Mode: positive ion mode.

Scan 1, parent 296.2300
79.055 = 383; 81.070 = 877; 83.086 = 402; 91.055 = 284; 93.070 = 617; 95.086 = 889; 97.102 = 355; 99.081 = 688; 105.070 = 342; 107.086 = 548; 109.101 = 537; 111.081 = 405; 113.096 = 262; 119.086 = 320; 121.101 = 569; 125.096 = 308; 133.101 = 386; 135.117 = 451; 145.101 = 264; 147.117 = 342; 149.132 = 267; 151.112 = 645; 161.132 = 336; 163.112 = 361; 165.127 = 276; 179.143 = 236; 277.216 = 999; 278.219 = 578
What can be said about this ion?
Composition C18H31O3+; not identified further. What was isolated is the M+1 isotope of that ion. Confidence 0.95. RT = 238 s

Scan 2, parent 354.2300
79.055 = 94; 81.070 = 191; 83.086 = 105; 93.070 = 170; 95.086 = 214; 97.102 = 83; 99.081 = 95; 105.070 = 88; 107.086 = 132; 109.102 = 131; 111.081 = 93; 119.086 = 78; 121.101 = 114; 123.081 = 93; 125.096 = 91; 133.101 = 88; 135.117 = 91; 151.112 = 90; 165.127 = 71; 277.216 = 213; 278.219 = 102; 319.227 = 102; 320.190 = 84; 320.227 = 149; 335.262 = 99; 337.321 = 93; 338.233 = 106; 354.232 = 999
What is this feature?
By mass alone: 123.081 C8H11O+, 119.086 C9H11+, 111.081 C7H11O+, 109.102 C8H13+, 107.086 C8H11+, 105.070 C8H9+, 99.081 C6H11O+, 97.102 C7H13+, 95.086 C7H11+, 93.070 C7H9+, 83.086 C6H11+, 81.070 C6H9+, 79.055 C6H7+. No confident formula. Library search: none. RT = 239 s

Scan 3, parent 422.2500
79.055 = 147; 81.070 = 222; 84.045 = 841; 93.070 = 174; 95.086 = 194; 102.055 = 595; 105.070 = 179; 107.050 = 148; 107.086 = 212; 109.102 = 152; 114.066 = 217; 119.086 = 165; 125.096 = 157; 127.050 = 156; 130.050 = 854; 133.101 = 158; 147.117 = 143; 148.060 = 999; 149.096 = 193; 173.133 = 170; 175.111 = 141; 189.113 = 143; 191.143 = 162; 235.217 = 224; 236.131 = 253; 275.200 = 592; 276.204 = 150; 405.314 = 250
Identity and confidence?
By mass alone: 173.133 C13H17+, 149.096 C10H13O+, 147.117 C11H15+, 130.050 C5H8NO3+, 127.050 C5H7N2O2+, 119.086 C9H11+, 114.066 C4H8N3O+, 109.102 C8H13+, 107.086 C8H11+, 107.050 C7H7O+, 105.070 C8H9+, 102.055 C4H8NO2+, 95.086 C7H11+, 93.070 C7H9+, 84.045 C4H6NO+, 81.070 C6H9+, 79.055 C6H7+. Possible markers: 84.045 (glutamate or glutamine fragment). No confident formula. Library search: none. RT = 235 s

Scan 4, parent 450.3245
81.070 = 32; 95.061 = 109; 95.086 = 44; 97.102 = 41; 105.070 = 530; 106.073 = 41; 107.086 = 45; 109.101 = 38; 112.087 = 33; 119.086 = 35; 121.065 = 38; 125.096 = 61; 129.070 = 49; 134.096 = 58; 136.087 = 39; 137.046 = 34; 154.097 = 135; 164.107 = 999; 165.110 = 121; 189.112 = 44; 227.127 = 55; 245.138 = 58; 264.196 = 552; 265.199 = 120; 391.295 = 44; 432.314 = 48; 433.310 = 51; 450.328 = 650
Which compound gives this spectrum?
By mass alone: 154.097 C7H12N3O+, 134.096 C9H12N+, 105.070 C8H9+, 95.061 C5H7N2+. Formula candidates: C25H45N3O2P+ (score 0.13, explains 73%). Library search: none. RT = 237 s

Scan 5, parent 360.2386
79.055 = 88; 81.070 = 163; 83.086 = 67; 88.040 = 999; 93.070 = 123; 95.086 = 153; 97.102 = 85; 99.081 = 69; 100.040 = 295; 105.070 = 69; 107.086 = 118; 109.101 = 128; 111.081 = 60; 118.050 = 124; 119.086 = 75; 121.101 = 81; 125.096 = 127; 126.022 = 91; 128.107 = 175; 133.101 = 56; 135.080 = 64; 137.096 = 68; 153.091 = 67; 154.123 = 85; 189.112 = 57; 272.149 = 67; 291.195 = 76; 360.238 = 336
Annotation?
Formula candidates: C18H34NO6+ (score 0.79, explains 96%). If C18H34NO6+: fragments: 272.149 C13H22NO5+, 189.112 C9H17O4+, 154.123 C9H16NO+, 153.091 C9H13O2+, 137.096 C9H13O+, 135.080 C9H11O+, 128.107 C7H14NO+, 119.086 C9H11+, 118.050 C4H8NO3+, 111.081 C7H11O+, 109.101 C8H13+, 107.086 C8H11+, 105.070 C8H9+, 100.040 C4H6NO2+, 99.081 C6H11O+, 97.102 C7H13+, 95.086 C7H11+, 93.070 C7H9+, 88.040 C3H6NO2+, 83.086 C6H11+, 81.070 C6H9+, 79.055 C6H7+. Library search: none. RT = 236 s

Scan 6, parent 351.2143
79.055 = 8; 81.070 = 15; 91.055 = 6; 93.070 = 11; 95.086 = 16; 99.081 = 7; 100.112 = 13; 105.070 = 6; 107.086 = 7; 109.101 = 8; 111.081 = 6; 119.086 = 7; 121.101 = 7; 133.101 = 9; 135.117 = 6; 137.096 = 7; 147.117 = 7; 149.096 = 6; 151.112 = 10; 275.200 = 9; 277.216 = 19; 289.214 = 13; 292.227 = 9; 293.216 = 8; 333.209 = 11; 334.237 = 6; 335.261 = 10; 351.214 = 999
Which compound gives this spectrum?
Ion formula probably C18H32NaO5+. Another ion of the same compound would help confirm this. Confidence 0.59. RT = 236 s.
Annotated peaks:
  m/z 79.055 C6H7+
  m/z 81.070 C6H9+
  m/z 91.055 C7H7+
  m/z 93.070 C7H9+
  m/z 95.086 C7H11+
  m/z 99.081 C6H11O+
  m/z 105.070 C8H9+
  m/z 107.086 C8H11+
  m/z 109.101 C8H13+
  m/z 111.081 C7H11O+
  m/z 119.086 C9H11+
  m/z 137.096 C9H13O+
  m/z 147.117 C11H15+
  m/z 149.096 C10H13O+
  m/z 151.112 C10H15O+
  m/z 275.200 C18H27O2+ loss of H5NaO3
  m/z 277.216 C18H29O2+ loss of H3NaO3
  m/z 289.214 C17H30NaO2+ loss of CH2O3
  m/z 351.214 C18H32NaO5+ (precursor)

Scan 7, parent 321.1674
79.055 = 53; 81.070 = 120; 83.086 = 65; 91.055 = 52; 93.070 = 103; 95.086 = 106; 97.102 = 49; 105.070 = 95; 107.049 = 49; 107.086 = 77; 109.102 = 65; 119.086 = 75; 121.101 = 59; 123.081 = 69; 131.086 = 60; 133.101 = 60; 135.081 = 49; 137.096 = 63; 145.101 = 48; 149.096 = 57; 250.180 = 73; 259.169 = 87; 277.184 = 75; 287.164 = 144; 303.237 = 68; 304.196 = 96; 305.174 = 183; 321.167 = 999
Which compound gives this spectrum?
Ion formula probably C16H26NaO5+. Confidence 0.86. RT = 238 s.
Annotated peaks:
  m/z 79.055 C6H7+
  m/z 81.070 C6H9+
  m/z 83.086 C6H11+
  m/z 91.055 C7H7+
  m/z 93.070 C7H9+
  m/z 95.086 C7H11+
  m/z 97.102 C7H13+
  m/z 105.070 C8H9+
  m/z 107.049 C7H7O+
  m/z 107.086 C8H11+
  m/z 109.102 C8H13+
  m/z 119.086 C9H11+
  m/z 123.081 C8H11O+
  m/z 131.086 C10H11+
  m/z 135.081 C9H11O+
  m/z 137.096 C9H13O+
  m/z 145.101 C11H13+
  m/z 149.096 C10H13O+
  m/z 321.167 C16H26NaO5+ (precursor)

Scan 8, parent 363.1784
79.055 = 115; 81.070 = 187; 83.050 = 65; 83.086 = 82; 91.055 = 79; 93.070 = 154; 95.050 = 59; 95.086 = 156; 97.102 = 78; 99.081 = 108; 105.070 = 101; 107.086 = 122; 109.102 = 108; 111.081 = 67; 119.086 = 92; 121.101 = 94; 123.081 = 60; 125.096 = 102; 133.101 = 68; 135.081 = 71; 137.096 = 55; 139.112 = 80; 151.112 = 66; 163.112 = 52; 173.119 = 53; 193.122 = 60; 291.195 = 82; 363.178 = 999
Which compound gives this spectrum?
By mass alone: 151.112 C10H15O+, 139.112 C9H15O+, 137.096 C9H13O+, 135.081 C9H11O+, 123.081 C8H11O+, 119.086 C9H11+, 111.081 C7H11O+, 109.102 C8H13+, 107.086 C8H11+, 105.070 C8H9+, 99.081 C6H11O+, 97.102 C7H13+, 95.086 C7H11+, 95.050 C6H7O+, 93.070 C7H9+, 91.055 C7H7+, 83.086 C6H11+, 83.050 C5H7O+, 81.070 C6H9+, 79.055 C6H7+. Possible markers: 91.055 (benzyl or tropylium). No confident formula. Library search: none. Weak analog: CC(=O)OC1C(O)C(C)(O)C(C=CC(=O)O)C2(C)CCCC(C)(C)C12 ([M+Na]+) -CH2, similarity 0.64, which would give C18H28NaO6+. RT = 236 s

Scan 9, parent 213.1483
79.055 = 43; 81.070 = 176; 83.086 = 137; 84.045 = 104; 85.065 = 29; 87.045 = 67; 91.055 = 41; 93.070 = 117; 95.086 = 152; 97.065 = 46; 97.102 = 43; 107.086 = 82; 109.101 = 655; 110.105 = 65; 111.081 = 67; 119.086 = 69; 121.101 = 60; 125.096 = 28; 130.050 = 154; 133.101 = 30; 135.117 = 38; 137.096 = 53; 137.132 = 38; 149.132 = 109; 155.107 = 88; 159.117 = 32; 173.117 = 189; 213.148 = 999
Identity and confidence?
Likely formula C12H20O3 ([M+H]+, ion C12H21O3+). Confidence 0.73. RT = 237 s.
Annotated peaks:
  m/z 79.055 C6H7+
  m/z 81.070 C6H9+
  m/z 83.086 C6H11+
  m/z 85.065 C5H9O+
  m/z 87.045 C4H7O2+
  m/z 91.055 C7H7+
  m/z 93.070 C7H9+
  m/z 95.086 C7H11+
  m/z 97.065 C6H9O+
  m/z 97.102 C7H13+
  m/z 107.086 C8H11+
  m/z 109.101 C8H13+
  m/z 111.081 C7H11O+
  m/z 119.086 C9H11+ loss of C3H10O3
  m/z 137.096 C9H13O+ loss of C3H8O2
  m/z 137.132 C10H17+ loss of C2H4O3
  m/z 149.132 C11H17+ loss of CH2O2 + H2O
  m/z 155.107 C9H15O2+ loss of C3H6O
  m/z 159.117 C12H15+ loss of 3 H2O
  m/z 173.117 C9H17O3+ loss of C3H4
  m/z 213.148 C12H21O3+ (precursor)

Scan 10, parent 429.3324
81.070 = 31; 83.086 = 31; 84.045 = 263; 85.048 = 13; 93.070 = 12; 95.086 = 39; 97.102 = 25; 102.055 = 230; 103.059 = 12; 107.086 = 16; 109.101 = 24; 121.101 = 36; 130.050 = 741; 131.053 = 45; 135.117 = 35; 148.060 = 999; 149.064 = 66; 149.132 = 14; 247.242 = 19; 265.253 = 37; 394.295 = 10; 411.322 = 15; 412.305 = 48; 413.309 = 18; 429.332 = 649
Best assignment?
A weak lead: FA 18:1 amide of glutamic acid, C23H41NO5, [M+NH4]+. Confidence 0.62. RT = 237 s.
Annotated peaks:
  m/z 84.045 C4H6NO+
  m/z 102.055 C4H8NO2+
  m/z 130.050 C5H8NO3+
  m/z 148.060 C5H10NO4+
  m/z 412.305 C23H42NO5+ loss of NH3
  m/z 429.332 C23H45N2O5+ (precursor)

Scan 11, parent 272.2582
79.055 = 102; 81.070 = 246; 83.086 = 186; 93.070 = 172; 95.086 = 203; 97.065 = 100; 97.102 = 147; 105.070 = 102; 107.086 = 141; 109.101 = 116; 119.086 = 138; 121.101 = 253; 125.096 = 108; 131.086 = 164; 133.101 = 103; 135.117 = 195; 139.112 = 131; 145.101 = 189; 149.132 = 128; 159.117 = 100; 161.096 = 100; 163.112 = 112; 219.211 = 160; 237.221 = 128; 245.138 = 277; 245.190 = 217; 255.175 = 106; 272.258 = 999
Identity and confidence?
Composition C16H34NO2+; not identified further. Confidence 0.90. RT = 239 s.
Annotated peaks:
  m/z 79.055 C6H7+
  m/z 81.070 C6H9+
  m/z 83.086 C6H11+
  m/z 93.070 C7H9+
  m/z 95.086 C7H11+
  m/z 97.065 C6H9O+
  m/z 97.102 C7H13+
  m/z 105.070 C8H9+
  m/z 107.086 C8H11+
  m/z 109.101 C8H13+
  m/z 119.086 C9H11+
  m/z 139.112 C9H15O+
  m/z 149.132 C11H17+
  m/z 219.211 C16H27+ loss of 2 H2O + NH3
  m/z 237.221 C16H29O+ loss of H2O + NH3
  m/z 272.258 C16H34NO2+ (precursor)

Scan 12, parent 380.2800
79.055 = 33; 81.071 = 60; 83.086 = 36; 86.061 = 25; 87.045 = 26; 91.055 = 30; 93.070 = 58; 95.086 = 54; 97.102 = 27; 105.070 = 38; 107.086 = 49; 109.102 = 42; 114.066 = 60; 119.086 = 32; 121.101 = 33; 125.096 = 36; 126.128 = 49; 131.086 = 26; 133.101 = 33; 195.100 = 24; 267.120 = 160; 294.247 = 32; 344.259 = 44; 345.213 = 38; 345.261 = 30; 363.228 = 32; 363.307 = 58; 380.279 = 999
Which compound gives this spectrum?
Ion formula probably C22H38NO4+. Confidence 0.78. RT = 236 s.
Annotated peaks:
  m/z 79.055 C6H7+
  m/z 81.071 C6H9+
  m/z 83.086 C6H11+
  m/z 86.061 C4H8NO+
  m/z 87.045 C4H7O2+
  m/z 91.055 C7H7+
  m/z 93.070 C7H9+
  m/z 95.086 C7H11+
  m/z 97.102 C7H13+
  m/z 105.070 C8H9+
  m/z 107.086 C8H11+
  m/z 109.102 C8H13+
  m/z 119.086 C9H11+
  m/z 126.128 C8H16N+
  m/z 131.086 C10H11+
  m/z 344.259 C22H34NO2+ loss of 2 H2O
  m/z 380.279 C22H38NO4+ (precursor)

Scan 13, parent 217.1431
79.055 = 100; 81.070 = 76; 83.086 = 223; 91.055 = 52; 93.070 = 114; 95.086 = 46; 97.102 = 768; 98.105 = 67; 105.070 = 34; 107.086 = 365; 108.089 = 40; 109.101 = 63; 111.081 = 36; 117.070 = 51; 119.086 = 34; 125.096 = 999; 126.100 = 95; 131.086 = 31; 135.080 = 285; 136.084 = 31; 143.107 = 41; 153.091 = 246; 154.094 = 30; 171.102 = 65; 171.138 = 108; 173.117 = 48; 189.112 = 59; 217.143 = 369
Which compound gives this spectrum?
Tentatively azelaic acid monoethyl ester, CCOC(=O)CCCCCCCC(=O)O (C11H20O4, [M+H]+). Confidence 0.55. RT = 239 s.
Annotated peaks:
  m/z 79.055 C6H7+
  m/z 81.070 C6H9+
  m/z 83.086 C6H11+
  m/z 91.055 C7H7+
  m/z 93.070 C7H9+
  m/z 95.086 C7H11+
  m/z 97.102 C7H13+
  m/z 107.086 C8H11+
  m/z 109.101 C8H13+
  m/z 117.070 C9H9+
  m/z 135.080 C9H11O+ loss of C2H10O3
  m/z 143.107 C8H15O2+ loss of C3H6O2
  m/z 153.091 C9H13O2+ loss of C2H8O2
  m/z 171.102 C9H15O3+ loss of C2H6O
  m/z 171.138 C10H19O2+ loss of CH2O2
  m/z 173.117 C9H17O3+ loss of C2H4O
  m/z 189.112 C9H17O4+ loss of C2H4
  m/z 217.143 C11H21O4+ (precursor)
Candidates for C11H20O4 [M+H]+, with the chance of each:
  azelaic acid monoethyl ester, CCOC(=O)CCCCCCCC(=O)O: 0.55
  Undecanedioic acid, O=C(O)CCCCCCCCCC(=O)O: 0.03
  none of these: 0.42

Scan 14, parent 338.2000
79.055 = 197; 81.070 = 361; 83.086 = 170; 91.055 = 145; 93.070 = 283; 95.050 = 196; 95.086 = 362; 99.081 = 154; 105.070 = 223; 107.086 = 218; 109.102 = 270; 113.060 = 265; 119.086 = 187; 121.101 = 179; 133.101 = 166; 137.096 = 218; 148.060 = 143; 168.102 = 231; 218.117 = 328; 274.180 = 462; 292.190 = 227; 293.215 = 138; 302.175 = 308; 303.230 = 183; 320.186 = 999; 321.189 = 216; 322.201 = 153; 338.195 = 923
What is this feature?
By mass alone: 137.096 C9H13O+, 119.086 C9H11+, 113.060 C6H9O2+, 109.102 C8H13+, 107.086 C8H11+, 105.070 C8H9+, 99.081 C6H11O+, 95.086 C7H11+, 95.050 C6H7O+, 93.070 C7H9+, 91.055 C7H7+, 83.086 C6H11+, 81.070 C6H9+, 79.055 C6H7+. No confident formula. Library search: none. RT = 234 s

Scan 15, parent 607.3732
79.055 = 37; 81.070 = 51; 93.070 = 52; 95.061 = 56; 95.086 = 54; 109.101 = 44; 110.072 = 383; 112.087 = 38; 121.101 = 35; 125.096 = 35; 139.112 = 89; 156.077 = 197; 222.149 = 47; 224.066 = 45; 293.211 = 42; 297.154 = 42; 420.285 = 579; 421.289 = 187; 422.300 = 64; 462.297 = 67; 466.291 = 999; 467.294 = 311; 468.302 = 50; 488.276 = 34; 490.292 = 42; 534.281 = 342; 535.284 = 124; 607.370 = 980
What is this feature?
By mass alone: 156.077 C6H10N3O2+, 139.112 C9H15O+, 110.072 C5H8N3+, 95.086 C7H11+, 95.061 C5H7N2+, 93.070 C7H9+, 81.070 C6H9+. Possible markers: 110.072 (histidine immonium). No confident formula. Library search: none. RT = 239 s

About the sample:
Organism listed for the study: Homo sapiens
Acquired on: Q Exactive
Study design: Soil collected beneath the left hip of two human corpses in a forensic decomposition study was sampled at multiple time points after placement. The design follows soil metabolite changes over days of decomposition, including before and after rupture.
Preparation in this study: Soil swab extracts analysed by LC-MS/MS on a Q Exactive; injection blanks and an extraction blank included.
Sample metadata: material: soil beneath corpse left hip; health: post rupture; setting: pine forest; time: 18 days since placement; treatment: corpse decomposition
Data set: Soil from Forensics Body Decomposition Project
